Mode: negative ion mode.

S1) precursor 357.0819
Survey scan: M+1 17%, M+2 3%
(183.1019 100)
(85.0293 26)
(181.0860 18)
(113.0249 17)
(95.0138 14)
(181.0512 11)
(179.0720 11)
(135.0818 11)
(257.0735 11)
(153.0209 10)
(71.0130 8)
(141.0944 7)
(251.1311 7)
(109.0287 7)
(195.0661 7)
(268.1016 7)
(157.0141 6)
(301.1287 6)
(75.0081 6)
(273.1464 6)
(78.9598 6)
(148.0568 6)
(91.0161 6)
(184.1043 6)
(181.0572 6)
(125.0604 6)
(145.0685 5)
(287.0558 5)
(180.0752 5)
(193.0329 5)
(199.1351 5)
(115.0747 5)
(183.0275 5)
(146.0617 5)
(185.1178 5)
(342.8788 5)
Tentative composition C15H17O10-. It comes off at 139 s. CE 15.

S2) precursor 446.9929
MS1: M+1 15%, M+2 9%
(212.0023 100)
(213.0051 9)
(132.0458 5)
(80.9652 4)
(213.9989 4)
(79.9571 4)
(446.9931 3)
Formula candidates: C13H11N4O10S2- (score 0.11, explains 100%). It comes off at 141 s. CE 15.

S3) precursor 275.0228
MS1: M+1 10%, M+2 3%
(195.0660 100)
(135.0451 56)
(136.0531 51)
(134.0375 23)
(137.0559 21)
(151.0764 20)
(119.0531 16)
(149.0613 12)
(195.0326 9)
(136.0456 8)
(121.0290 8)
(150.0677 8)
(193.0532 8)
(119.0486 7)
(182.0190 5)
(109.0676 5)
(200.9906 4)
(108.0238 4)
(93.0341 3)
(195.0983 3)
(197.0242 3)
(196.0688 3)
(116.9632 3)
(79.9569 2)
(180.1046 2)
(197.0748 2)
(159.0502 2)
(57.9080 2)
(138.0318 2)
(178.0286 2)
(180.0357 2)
[M-H]- of C10H12O7S; a weak lead is Dihydro-ferulic acid sulfate, COc1cc(CCC(=O)O)ccc1OS(=O)(=O)O or something close to it. It comes off at 142 s. CE 15.
Peaks: m/z 121.0290 C7H5O2-; m/z 135.0451 C8H7O2-; m/z 149.0613 C9H9O2-; m/z 151.0764 C9H11O2-; m/z 195.0660 C10H11O4- (SO3 lost)
Ranked candidates for C10H12O7S [M-H]-: Dihydro-ferulic acid sulfate, COc1cc(CCC(=O)O)ccc1OS(=O)(=O)O, p=0.23; COc1ccc(CCC(=O)O)cc1OS(=O)(=O)O, p=0.09; something else, p=0.68

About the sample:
Mass spectrometer: Waters SYNAPT G2-S
